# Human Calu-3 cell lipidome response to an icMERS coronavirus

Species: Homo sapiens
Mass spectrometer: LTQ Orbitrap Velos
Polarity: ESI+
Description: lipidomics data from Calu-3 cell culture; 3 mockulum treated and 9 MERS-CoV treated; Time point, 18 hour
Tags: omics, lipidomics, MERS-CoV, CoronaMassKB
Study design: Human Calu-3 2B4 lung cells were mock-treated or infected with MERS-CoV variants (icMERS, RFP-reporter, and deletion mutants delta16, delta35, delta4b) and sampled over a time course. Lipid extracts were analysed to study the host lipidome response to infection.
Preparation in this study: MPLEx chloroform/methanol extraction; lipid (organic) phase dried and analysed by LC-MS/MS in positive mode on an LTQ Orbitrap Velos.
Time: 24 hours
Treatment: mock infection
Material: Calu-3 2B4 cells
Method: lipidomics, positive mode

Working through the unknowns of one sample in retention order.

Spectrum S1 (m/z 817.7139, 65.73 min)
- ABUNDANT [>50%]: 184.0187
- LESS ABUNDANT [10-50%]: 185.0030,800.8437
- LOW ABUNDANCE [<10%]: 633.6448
Tentative composition C47H98N2O6P+. Another ion of the same compound would help confirm this.

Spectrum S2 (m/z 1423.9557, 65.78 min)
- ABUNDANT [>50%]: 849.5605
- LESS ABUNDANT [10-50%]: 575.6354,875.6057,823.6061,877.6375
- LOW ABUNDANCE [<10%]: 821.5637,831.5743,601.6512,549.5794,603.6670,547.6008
Tentative composition C77H142NaO17P2+. A better scan would help confirm this. Much of the strong signal is not assigned to this ion.

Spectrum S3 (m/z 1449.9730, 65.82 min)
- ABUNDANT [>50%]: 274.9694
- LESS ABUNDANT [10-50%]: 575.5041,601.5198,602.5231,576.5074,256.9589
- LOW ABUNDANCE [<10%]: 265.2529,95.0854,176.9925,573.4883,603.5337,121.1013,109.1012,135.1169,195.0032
Main product ions: 274.9694 C3H10NaO9P2+, 265.2529 C18H33O+, 256.9589 C3H8NaO8P2+, 95.0854 C7H11+. Tentative composition C79H144NaO17P2+. (p = 0.64)

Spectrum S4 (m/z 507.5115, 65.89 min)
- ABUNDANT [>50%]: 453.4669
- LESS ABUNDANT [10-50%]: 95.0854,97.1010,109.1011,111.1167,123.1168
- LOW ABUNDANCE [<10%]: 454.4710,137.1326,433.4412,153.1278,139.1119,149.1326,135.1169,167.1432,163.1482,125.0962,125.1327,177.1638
Tentative formulas, best first: C34H67O2+, score 0.89. Assuming C34H67O2+: peaks explained: 453.4669 C30H61O2+, 95.0854 C7H11+. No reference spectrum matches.

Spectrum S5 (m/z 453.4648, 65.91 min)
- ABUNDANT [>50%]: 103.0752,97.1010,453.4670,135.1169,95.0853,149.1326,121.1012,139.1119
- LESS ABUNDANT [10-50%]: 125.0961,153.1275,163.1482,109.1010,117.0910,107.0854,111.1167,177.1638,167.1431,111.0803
Peaks explained: 135.1169 C10H15+, 103.0752 C5H11O2+, 97.1010 C7H13+. Tentative composition C30H61O2+. (p = 0.81)

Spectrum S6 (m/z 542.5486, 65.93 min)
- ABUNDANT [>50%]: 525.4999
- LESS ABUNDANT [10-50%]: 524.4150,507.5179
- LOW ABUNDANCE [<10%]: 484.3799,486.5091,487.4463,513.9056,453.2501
Tentative composition C34H72NO3+. A better scan would help confirm this. Much of the strong signal is not assigned to this ion.

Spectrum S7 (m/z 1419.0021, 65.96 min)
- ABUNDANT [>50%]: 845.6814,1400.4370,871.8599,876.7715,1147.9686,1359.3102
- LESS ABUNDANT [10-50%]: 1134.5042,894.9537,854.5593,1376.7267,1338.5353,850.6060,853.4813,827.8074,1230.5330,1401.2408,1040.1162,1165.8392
Tentative composition C77H146NO17P2+. Much of the strong signal is not assigned to this ion.

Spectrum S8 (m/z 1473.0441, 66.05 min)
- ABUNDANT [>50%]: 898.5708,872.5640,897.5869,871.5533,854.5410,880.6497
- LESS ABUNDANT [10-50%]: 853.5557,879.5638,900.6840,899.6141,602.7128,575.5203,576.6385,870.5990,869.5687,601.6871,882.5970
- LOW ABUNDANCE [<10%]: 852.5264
Tentative composition C81H152NO17P2+. A better scan would help confirm this. Much of the strong signal is not assigned to this ion.

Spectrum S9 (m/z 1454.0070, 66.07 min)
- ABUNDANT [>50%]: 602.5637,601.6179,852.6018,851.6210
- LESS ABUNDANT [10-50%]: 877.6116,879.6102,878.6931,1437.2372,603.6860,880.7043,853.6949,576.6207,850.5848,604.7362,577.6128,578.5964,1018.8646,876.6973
Tentative composition C81H147O17P2+. Another ion of the same compound would help confirm this. Much of the strong signal is not assigned to this ion.

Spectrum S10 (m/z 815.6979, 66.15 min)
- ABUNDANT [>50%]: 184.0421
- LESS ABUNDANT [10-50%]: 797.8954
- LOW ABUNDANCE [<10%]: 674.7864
Tentative composition C47H96N2O6P+.

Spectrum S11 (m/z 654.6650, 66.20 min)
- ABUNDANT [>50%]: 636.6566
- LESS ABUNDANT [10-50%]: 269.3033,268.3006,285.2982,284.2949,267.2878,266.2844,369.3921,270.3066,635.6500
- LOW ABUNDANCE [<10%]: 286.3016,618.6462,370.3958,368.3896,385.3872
Neutral losses: H2O to 636.6566. Tentative composition C42H86NO3+. What was isolated is the M+2 isotope of that ion.

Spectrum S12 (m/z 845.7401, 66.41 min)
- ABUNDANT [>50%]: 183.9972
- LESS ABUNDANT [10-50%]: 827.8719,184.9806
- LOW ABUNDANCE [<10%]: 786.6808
Tentative composition C49H102N2O6P+. A better scan would help confirm this. Much of the strong signal is not assigned to this ion.

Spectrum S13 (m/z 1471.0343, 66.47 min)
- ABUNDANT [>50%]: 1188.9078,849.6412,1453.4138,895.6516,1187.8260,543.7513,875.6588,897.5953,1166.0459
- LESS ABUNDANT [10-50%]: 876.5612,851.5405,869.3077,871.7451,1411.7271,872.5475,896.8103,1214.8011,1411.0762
Tentative composition C81H150NO17P2+. Much of the strong signal is not assigned to this ion.

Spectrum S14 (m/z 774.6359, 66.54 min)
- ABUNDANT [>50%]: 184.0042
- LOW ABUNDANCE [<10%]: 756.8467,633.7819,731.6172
Tentative composition C44H89NO7P+. A better scan would help confirm this.

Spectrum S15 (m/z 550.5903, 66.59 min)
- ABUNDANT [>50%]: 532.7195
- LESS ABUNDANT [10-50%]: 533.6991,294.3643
Reads as inorganic or metal-containing ion. (p = 0.80)

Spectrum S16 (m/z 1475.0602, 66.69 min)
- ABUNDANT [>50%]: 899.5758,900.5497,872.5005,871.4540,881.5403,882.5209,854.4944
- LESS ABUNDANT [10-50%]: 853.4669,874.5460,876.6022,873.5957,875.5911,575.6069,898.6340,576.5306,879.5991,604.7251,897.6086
Tentative composition C81H152NO17P2+. What was isolated is the M+2 isotope of that ion.

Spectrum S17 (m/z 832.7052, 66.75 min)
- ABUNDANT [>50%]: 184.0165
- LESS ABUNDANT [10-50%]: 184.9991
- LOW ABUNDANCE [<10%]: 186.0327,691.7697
Tentatively the lipid PC O-40:1 (C48H96NO7P, [M+H]+). What was isolated is the M+2 isotope of that ion. (p = 0.56)

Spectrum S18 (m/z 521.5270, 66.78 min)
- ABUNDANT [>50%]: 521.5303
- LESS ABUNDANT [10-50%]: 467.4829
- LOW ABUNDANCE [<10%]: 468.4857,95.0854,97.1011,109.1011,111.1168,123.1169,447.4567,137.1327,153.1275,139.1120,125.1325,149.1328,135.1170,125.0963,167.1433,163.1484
Reads as inorganic or metal-containing ion. A better scan would help confirm this. (p = 0.78)

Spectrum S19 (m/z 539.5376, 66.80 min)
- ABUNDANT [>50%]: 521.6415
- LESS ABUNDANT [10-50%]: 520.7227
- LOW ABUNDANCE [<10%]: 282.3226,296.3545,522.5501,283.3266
Reads as inorganic or metal-containing ion. (p = 0.80)

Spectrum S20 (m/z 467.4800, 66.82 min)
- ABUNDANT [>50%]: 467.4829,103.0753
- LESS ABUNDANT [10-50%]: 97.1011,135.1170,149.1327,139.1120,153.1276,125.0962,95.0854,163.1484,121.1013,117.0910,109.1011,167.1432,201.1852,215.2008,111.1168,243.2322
Fragment formulas: 149.1327 C11H17+, 135.1170 C10H15+, 103.0753 C5H11O2+, 97.1011 C7H13+. Ion C31H63O2+, likely [M+H]+ of C31H62O2; structure open. (p = 0.76).
Structure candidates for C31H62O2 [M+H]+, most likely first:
Methyl triacontanoate, CCCCCCCCCCCCCCCCCCCCCCCCCCCCCC(=O)OC (0.12)
not listed (0.88)

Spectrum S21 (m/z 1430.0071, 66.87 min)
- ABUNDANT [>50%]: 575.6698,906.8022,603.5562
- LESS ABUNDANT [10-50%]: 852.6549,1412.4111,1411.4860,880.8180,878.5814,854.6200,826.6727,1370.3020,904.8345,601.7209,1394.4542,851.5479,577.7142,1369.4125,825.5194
Tentative composition C79H147O17P2+. Another ion of the same compound would help confirm this. Much of the strong signal is not assigned to this ion.

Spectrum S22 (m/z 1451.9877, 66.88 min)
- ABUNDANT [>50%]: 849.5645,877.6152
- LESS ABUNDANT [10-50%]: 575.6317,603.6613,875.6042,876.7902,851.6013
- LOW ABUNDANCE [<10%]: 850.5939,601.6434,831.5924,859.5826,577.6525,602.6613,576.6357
Tentative composition C79H146NaO17P2+. A better scan would help confirm this. Much of the strong signal is not assigned to this ion.

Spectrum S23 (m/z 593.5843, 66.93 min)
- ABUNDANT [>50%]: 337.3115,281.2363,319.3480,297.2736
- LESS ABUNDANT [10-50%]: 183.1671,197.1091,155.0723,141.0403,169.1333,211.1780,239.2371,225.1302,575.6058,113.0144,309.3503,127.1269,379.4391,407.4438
Tentative composition C39H77O3+. A better scan would help confirm this. Much of the strong signal is not assigned to this ion.

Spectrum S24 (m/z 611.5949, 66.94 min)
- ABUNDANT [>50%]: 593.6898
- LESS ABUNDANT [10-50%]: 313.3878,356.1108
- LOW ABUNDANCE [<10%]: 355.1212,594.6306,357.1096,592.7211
Tentative composition C39H79O4+. A better scan would help confirm this. Much of the strong signal is not assigned to this ion.

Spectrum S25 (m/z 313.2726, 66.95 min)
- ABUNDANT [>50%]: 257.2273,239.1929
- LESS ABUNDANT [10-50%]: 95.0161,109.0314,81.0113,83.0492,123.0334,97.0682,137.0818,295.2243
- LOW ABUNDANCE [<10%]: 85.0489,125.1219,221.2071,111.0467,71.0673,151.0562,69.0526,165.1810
Tentative composition C19H37O3+. Much of the strong signal is not assigned to this ion.
